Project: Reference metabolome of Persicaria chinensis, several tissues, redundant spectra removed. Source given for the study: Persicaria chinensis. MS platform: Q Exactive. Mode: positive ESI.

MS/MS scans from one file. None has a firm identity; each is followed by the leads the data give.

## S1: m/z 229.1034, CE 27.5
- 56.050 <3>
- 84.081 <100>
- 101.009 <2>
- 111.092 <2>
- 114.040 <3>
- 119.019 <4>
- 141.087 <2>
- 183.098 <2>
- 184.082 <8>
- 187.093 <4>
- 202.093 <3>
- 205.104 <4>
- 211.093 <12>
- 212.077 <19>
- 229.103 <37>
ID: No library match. Formula: undetermined. Mass differences fit NH3 to 212.077, H2O to 211.093.

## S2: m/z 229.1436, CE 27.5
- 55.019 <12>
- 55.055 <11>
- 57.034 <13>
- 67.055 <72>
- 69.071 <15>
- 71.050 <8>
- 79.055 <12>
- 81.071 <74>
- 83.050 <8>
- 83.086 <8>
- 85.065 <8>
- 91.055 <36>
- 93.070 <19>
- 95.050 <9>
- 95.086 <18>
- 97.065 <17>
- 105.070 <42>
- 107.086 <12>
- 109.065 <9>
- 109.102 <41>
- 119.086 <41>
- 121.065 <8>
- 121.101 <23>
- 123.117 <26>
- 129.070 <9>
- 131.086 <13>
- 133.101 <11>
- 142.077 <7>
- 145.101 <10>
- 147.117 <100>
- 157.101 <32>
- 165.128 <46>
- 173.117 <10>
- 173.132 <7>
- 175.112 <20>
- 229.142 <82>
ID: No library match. Formula: undetermined. Mass differences fit 3 H2O to 175.112, CH2O2 + H2O to 165.128. Small ions: 173.117 C9H17O3+, 165.128 C11H17O+, 123.117 C9H15+, 121.101 C9H13+, 109.102 C8H13+, 109.065 C7H9O+, 107.086 C8H11+, 97.065 C6H9O+, 95.086 C7H11+, 95.050 C6H7O+, 93.070 C7H9+, 85.065 C5H9O+, 83.086 C6H11+.

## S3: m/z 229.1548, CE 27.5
- 58.066 <7> "C3H8N+"
- 59.074 <2>
- 60.082 <8> "C3H10N+"
- 68.050 <1>
- 70.066 <39> "C4H8N+"
- 72.082 <1>
- 86.061 <1>
- 96.081 <1>
- 98.061 <1>
- 114.055 <4> "C5H8NO2+"
- 114.092 <2> "C6H12NO+"
- 116.071 <2> "C5H10NO2+"
- 124.076 <3> "C7H10NO+"
- 142.086 <34> "C7H12NO2+ loss of C4H9NO"
- 170.081 <2> "C8H12NO3+ loss of C3H9N"
- 229.155 <100> "C11H21N2O3+ (precursor)"
ID: [M]+ of C11H21N2O3; best candidate, uncertain: Tmap, CC(C(=O)N1CCCC1C(=O)[O-])[N+](C)(C)C. Likely class: Carboxylic acids and derivatives. Estimated probability 0.70.
Candidates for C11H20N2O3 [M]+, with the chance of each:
Tmap, CC(C(=O)N1CCCC1C(=O)[O-])[N+](C)(C)C, p=70%
something else, p=30%

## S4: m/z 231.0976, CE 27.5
- 70.066 <100> "C4H8N+"
- 86.061 <7> "C4H8NO+"
- 231.098 <9> "C9H15N2O5+ (precursor)"
ID: Ion C9H15N2O5+, likely [M+H]+ of C9H14N2O5; structure open. Likely class: Carboxylic acids and derivatives. Estimated probability 0.89.

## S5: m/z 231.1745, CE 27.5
- 55.055 <2>
- 67.055 <8> "C5H7+"
- 69.034 <4>
- 69.071 <3>
- 71.050 <6> "C4H7O+"
- 79.055 <6> "C6H7+"
- 81.071 <5> "C6H9+"
- 91.055 <12> "C7H7+"
- 93.071 <8> "C7H9+"
- 95.086 <4>
- 105.070 <23> "C8H9+"
- 107.086 <4> "C8H11+"
- 109.065 <3>
- 109.102 <2>
- 117.070 <17> "C9H9+"
- 119.086 <8> "C9H11+"
- 121.065 <2>
- 121.101 <3>
- 128.062 <3>
- 129.070 <6> "C10H9+"
- 130.078 <11> "C10H10+•"
- 131.086 <6> "C10H11+"
- 133.101 <6> "C10H13+ loss of C6H10O"
- 142.078 <5>
- 143.086 <13> "C11H11+ loss of C5H12O"
- 145.101 <100> "C11H13+ loss of C5H10O"
- 147.080 <3>
- 147.117 <5> "C11H15+ loss of C5H8O"
- 157.101 <13> "C12H13+ loss of C4H10O"
- 159.117 <6> "C12H15+ loss of C4H8O"
- 171.117 <7> "C13H15+ loss of C3H8O"
- 173.133 <4>
- 175.076 <6>
- 213.129 <3>
- 213.164 <9> "C16H21+ loss of H2O"
- 231.174 <27> "C16H23O+ (precursor)"
ID: Tentative composition C16H23O+. The call may need more than this one scan. Estimated probability 0.84.

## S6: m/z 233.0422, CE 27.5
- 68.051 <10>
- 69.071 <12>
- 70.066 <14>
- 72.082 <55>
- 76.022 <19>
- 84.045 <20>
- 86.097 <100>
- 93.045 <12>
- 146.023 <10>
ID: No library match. Formula: undetermined. Small ions: 93.045 C5H5N2+, 84.045 C4H6NO+.

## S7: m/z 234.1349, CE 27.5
- 69.071 <7> "C5H9+"
- 72.082 <2>
- 79.055 <2>
- 81.071 <5> "C6H9+"
- 97.065 <3>
- 103.055 <4>
- 118.065 <2>
- 119.035 <3>
- 120.081 <28> "C8H10N+"
- 121.065 <7> "C8H9O+"
- 123.044 <2>
- 129.070 <3>
- 136.062 <100> "C5H6N5+ loss of C6H10O"
- 146.060 <5> "C9H8NO+ loss of C2H8N4"
- 149.060 <4>
- 157.065 <2>
- 161.060 <19>
- 164.071 <2>
- 175.075 <10>
- 188.070 <4>
- 189.090 <2>
- 206.082 <5>
- 217.122 <15>
- 234.134 <58> "C11H16N5O+ (precursor)"
ID: Tentative composition C11H16N5O+. The call may need more than this one scan. Estimated probability 0.84.

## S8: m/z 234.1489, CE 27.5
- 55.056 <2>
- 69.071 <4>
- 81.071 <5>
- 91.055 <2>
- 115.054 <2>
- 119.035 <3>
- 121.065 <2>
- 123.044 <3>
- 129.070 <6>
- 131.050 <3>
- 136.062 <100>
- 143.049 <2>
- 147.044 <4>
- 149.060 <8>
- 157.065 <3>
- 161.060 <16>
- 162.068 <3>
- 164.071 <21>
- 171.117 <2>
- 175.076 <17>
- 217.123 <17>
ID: Ion formula C14H20NO2+; adduct and structure open.
